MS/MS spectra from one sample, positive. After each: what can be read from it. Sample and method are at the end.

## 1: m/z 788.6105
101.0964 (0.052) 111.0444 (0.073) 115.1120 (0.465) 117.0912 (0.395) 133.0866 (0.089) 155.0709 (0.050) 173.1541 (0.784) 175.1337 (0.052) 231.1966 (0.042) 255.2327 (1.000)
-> Best ion formula, uncertain: C40H86NO13+. Confidence 0.53. Elutes at 7.2 min.
Peak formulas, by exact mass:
  101.0964 = C6H13O+
  111.0444 = C6H7O2+
  115.1120 = C7H15O+
  117.0912 = C6H13O2+
  133.0866 = C6H13O3+
  155.0709 = C8H11O3+
  173.1541 = C10H21O2+
  175.1337 = C9H19O3+
  231.1966 = C13H27O3+
  255.2327 = C16H31O2+

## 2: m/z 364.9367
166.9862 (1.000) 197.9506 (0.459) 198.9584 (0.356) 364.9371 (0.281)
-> Likely inorganic or metal-containing ion. Confidence 0.80. Elutes at 7.9 min.

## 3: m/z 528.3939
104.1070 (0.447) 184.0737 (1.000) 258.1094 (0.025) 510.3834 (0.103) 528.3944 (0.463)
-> Neutral losses: H2O to 510.3834. Low-mass fragments fit 104.1070 C5H14NO+. Often a marker: 104.1070 (choline); isomers are possible. Elutes at 8.0 min.

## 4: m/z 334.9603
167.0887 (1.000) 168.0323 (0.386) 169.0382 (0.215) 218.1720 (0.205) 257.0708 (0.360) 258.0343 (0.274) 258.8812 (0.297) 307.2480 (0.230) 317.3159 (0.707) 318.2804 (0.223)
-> Likely inorganic or metal-containing ion. A better scan would help confirm this. Confidence 0.78. Elutes at 7.2 min.

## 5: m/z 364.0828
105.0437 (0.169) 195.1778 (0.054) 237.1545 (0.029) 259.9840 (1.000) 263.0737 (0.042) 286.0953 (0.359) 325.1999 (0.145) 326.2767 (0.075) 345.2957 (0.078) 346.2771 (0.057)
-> Ion formula C21H18NOS2+; adduct and structure open. A better scan would help confirm this. Some main peaks are unassigned, so the spectrum may be mixed. Elutes at 7.3 min.

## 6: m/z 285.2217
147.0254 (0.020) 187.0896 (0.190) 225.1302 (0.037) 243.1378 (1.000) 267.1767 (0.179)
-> Ion formula C20H29O+; adduct and structure open. A better scan would help confirm this. Some main peaks are unassigned, so the spectrum may be mixed. Elutes at 7.9 min.

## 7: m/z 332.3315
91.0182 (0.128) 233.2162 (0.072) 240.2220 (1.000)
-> Best ion formula, uncertain: C23H42N+. Some main peaks are unassigned, so the spectrum may be mixed. Elutes at 7.7 min.

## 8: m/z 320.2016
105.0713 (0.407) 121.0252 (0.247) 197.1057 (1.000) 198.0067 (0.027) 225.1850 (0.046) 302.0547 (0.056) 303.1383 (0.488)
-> Best ion formula, uncertain: C22H26NO+. A better scan would help confirm this. Some main peaks are unassigned, so the spectrum may be mixed. Elutes at 7.7 min.

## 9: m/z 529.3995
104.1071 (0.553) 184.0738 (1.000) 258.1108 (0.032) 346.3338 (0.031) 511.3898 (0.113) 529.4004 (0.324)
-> Neutral losses: H2O to 511.3898. Formula candidates: C32H53N2O4+, score 0.70; C25H58N2O7P+, score 0.14. The first would be C32H52N2O4 as [M+H]+. Assuming C32H53N2O4+: main product ions: 511.3898 C32H51N2O3+, 104.1071 C5H14NO+. Elutes at 8.0 min.

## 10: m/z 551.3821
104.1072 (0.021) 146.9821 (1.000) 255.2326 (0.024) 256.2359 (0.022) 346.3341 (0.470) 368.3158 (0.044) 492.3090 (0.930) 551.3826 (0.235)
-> Best ion formula, uncertain: C32H52N2NaO4+. Another ion of the same compound would help confirm this. Confidence 0.70. Elutes at 7.6 min.
Peak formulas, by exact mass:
  346.3341 = C23H42N2+•
  368.3158 = C22H42NO3+
  492.3090 = C29H43NNaO4+ (C3H9N lost)
  551.3826 = precursor

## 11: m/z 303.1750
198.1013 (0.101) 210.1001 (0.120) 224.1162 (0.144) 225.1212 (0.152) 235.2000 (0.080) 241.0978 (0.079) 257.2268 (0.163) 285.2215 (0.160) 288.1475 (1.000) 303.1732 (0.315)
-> Best ion formula, uncertain: C22H23O+. Another ion of the same compound would help confirm this. Elutes at 7.2 min.

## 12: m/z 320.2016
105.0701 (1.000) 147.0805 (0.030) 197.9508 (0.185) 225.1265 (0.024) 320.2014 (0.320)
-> Best ion formula, uncertain: C22H26NO+. Confidence 0.79. Elutes at 7.7 min.
Peak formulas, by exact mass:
  105.0701 = C8H9+
  320.2014 = precursor

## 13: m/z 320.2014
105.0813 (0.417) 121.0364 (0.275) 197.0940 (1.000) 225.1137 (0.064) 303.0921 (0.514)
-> Ion formula C22H26NO+; adduct and structure open. A better scan would help confirm this. Some main peaks are unassigned, so the spectrum may be mixed. Elutes at 7.4 min.

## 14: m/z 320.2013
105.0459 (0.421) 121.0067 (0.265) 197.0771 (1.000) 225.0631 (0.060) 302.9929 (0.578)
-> Best ion formula, uncertain: C22H26NO+. A better scan would help confirm this. Some main peaks are unassigned, so the spectrum may be mixed. Elutes at 7.2 min.

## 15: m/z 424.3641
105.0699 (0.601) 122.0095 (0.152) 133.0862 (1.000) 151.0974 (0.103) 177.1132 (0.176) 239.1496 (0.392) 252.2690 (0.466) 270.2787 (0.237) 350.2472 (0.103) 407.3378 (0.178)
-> Likely Laureth-5, CCCCCCCCCCCCOCCOCCOCCOCCOCCO or a close isomer (C22H46O6, [M+NH4]+). Class: Organooxygen compounds. Confidence 0.71. Elutes at 7.7 min.
Structure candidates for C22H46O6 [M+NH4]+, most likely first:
  Laureth-5, CCCCCCCCCCCCOCCOCCOCCOCCOCCO, p=71%
  none of these, p=29%
Peak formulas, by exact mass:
  105.0699 = C8H9+
  151.0974 = C6H15O4+
  239.1496 = C10H23O6+
  407.3378 = C22H47O6+ (NH3 lost)

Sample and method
Source: Homo sapiens
Mass spectrometer: LTQ Orbitrap Velos
Material: cells
Strain: HEK293T-ACE2
Treatment: mock infection
Title: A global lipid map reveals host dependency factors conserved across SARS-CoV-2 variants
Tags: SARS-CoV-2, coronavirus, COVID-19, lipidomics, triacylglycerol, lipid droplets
